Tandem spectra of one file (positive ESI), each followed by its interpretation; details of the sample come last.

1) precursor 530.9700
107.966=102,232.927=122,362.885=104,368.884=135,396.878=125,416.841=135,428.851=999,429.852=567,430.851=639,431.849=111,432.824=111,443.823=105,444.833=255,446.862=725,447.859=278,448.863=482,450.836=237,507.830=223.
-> Reads as inorganic or metal-containing ion. Retention 6.2 min.

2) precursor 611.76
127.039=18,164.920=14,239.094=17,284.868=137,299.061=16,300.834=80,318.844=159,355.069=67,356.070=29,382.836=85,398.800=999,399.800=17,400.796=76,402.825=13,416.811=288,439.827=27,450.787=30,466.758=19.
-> Reads as inorganic or metal-containing ion. Retention 3.5 min.

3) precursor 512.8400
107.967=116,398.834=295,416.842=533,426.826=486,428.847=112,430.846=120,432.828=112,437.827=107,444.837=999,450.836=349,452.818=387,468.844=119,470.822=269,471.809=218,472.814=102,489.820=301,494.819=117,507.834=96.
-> Reads as inorganic or metal-containing ion. Retention 4.4 min.

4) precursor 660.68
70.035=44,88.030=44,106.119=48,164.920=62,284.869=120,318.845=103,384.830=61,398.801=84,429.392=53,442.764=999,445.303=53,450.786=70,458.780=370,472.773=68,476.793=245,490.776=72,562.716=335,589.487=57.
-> Reads as inorganic or metal-containing ion. Retention 3.6 min.

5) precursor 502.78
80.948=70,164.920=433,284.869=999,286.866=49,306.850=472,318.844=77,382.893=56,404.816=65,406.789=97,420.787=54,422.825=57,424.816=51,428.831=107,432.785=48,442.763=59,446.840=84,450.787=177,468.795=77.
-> Reads as inorganic or metal-containing ion. Retention 3.6 min.

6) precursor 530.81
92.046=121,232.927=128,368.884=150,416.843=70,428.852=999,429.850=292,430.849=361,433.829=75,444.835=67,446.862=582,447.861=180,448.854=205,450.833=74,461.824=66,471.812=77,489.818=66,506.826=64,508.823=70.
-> Reads as inorganic or metal-containing ion. Retention 5.6 min.

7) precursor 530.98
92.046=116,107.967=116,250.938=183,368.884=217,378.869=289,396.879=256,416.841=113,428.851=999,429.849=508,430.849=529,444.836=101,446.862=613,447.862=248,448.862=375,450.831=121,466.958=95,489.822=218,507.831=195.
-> Reads as inorganic or metal-containing ion. Retention 6.3 min.

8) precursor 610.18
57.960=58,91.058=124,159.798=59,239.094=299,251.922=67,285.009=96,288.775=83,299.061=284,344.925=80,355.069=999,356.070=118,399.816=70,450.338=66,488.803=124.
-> Reads as siloxane background ion. Retention 4.4 min.

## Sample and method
Source: Nostoc punctiforme
Acquired on: Q Exactive
Preparation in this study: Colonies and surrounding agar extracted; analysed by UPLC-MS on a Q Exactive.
Sample: extract: agar surrounding colonies; strain: ATCC 29133 (PCC 73102); genotype: wild type
Study: Nostoc punctiforme ATCC 29133
